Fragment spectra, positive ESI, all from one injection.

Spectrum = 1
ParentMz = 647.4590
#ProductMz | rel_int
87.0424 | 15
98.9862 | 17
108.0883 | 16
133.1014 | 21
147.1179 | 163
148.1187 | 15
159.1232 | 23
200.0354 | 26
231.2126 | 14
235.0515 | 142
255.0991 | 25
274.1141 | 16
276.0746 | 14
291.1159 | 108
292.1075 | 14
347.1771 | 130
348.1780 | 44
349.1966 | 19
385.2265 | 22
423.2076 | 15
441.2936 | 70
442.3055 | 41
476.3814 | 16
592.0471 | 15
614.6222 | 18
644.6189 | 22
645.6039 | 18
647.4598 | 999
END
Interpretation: Best ion formula, uncertain: C42H64O3P+. Class: Benzene and substituted derivatives. (p = 0.80). Retention time: 9.1 min.
Fragment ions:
647.4598 C42H64O3P+ (precursor)
423.2076 C26H32O3P+
349.1966 C27H25+
235.0515 C12H12O3P+
133.1014 C10H13+

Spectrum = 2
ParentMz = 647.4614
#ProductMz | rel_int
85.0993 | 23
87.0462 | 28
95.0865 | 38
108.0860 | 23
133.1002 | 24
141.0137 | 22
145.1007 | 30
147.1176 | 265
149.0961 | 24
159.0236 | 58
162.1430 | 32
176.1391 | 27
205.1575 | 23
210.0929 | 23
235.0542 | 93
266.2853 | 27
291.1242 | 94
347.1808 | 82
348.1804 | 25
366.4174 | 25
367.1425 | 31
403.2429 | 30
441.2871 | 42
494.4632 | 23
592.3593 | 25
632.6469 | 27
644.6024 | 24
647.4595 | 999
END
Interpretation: Likely formula C42H63O3P ([M+H]+, ion C42H64O3P+). Class: Benzene and substituted derivatives. A better scan would help confirm this. (p = 0.90). Retention time: 9.1 min.
Fragment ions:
647.4595 C42H64O3P+ (precursor)
347.1808 C27H23+
147.1176 C11H15+
145.1007 C11H13+
133.1002 C10H13+
Candidates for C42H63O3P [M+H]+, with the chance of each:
Irgafos 168, CC(C)(C)c1ccc(OP(Oc2ccc(C(C)(C)C)cc2C(C)(C)C)Oc2ccc(C(C)(C)C)cc2C(C)(C)C)c(C(C)(C)C)c1 (0.30)
tris(3,5-ditert-butylphenyl) phosphite, CC(C)(C)c1cc(OP(Oc2cc(C(C)(C)C)cc(C(C)(C)C)c2)Oc2cc(C(C)(C)C)cc(C(C)(C)C)c2)cc(C(C)(C)C)c1 (0.06)
none of these (0.64)

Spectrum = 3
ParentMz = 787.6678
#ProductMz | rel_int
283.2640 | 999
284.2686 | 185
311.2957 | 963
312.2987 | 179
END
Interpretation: [M+H]+ of C46H90O9; a weak lead is CCCCCCCCCCCCCCCCCC(=O)OCCOCCOCCOCCOCCOCCOC(=O)CCCCCCCCCCCCCCC or something close to it. (p = 0.65). Retention time: 8.9 min.
Fragment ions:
311.2957 C20H39O2+
283.2640 C18H35O2+
Candidates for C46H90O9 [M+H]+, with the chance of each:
CCCCCCCCCCCCCCCCCC(=O)OCCOCCOCCOCCOCCOCCOC(=O)CCCCCCCCCCCCCCC (0.65)
none of these (0.35)

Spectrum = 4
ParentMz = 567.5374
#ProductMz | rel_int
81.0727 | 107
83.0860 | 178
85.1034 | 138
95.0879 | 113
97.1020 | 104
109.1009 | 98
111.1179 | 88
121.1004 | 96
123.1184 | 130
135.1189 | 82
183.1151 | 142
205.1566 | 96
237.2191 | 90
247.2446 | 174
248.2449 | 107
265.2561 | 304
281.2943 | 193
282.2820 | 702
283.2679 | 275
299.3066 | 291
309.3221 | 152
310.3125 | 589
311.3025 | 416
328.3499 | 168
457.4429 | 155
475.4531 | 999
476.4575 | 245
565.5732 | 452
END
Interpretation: The ion is C36H71O4+. A better scan would help confirm this. Some main peaks are unassigned, so the spectrum may be mixed. Retention time: 8.7 min.

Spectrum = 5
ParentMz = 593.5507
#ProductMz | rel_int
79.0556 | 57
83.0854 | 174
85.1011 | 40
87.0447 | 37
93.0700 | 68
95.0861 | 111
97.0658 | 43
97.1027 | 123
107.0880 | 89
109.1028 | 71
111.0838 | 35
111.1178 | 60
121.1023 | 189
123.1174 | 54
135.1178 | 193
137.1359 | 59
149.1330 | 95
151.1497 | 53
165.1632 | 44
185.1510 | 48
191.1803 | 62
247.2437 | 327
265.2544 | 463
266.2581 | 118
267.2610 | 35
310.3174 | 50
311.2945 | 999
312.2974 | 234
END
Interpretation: Best ion formula, uncertain: C38H73O4+. A better scan would help confirm this. (p = 0.83). Retention time: 8.7 min.
Fragment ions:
311.2945 C20H39O2+
191.1803 C14H23+
165.1632 C12H21+
149.1330 C11H17+
135.1178 C10H15+
123.1174 C9H15+
97.0658 C6H9O+
95.0861 C7H11+
93.0700 C7H9+
85.1011 C6H13+
83.0854 C6H11+

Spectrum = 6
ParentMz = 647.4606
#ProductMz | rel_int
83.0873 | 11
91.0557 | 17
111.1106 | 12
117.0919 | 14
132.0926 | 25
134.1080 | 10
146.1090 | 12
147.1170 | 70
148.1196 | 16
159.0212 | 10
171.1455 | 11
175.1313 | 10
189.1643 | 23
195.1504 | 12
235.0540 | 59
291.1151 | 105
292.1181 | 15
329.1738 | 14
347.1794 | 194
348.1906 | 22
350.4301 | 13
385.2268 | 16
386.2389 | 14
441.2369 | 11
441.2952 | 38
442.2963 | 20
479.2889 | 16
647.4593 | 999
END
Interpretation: [M+H]+ of C42H63O3P; best candidate, uncertain: Irgafos 168, CC(C)(C)c1ccc(OP(Oc2ccc(C(C)(C)C)cc2C(C)(C)C)Oc2ccc(C(C)(C)C)cc2C(C)(C)C)c(C(C)(C)C)c1. Class: Benzene and substituted derivatives. (p = 0.64). Retention time: 9.1 min.
Fragment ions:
647.4593 C42H64O3P+ (precursor)
347.1794 C27H23+
189.1643 C14H21+
159.0212 C6H8O3P+
147.1170 C11H15+
132.0926 C10H12+•
Candidates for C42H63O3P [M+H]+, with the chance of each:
Irgafos 168, CC(C)(C)c1ccc(OP(Oc2ccc(C(C)(C)C)cc2C(C)(C)C)Oc2ccc(C(C)(C)C)cc2C(C)(C)C)c(C(C)(C)C)c1 (0.64)
tris[2-tert-butyl-4-(2-methylpropyl)phenyl] phosphite, CC(C)Cc1ccc(OP(Oc2ccc(CC(C)C)cc2C(C)(C)C)Oc2ccc(CC(C)C)cc2C(C)(C)C)c(C(C)(C)C)c1 (0.03)
none of these (0.33)

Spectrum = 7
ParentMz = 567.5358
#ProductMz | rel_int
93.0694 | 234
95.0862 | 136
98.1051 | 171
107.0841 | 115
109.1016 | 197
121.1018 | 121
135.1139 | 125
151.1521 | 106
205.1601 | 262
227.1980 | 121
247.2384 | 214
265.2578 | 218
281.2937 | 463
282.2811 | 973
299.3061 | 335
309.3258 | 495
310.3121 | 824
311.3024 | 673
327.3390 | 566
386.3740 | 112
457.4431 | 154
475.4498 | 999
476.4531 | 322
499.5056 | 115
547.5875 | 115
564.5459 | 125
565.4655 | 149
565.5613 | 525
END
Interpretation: The ion is C36H71O4+. A better scan would help confirm this. Some main peaks are unassigned, so the spectrum may be mixed. Retention time: 8.7 min.

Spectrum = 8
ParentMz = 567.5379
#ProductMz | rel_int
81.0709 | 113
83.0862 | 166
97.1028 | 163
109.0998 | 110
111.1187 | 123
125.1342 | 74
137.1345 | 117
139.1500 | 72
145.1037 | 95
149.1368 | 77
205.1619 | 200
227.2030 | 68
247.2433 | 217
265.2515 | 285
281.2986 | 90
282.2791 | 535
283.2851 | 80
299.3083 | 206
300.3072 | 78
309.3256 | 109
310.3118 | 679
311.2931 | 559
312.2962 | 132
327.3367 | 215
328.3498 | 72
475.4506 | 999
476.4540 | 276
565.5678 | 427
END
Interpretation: The ion is C36H71O4+. A better scan would help confirm this. Some main peaks are unassigned, so the spectrum may be mixed. Retention time: 8.7 min.

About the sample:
Acquired on: maXis
Method: RP C18 LC-MS/MS positive, maXis qTOF
Run type: blank
Title: AMG 500 antibiotics 09222016
MassIVE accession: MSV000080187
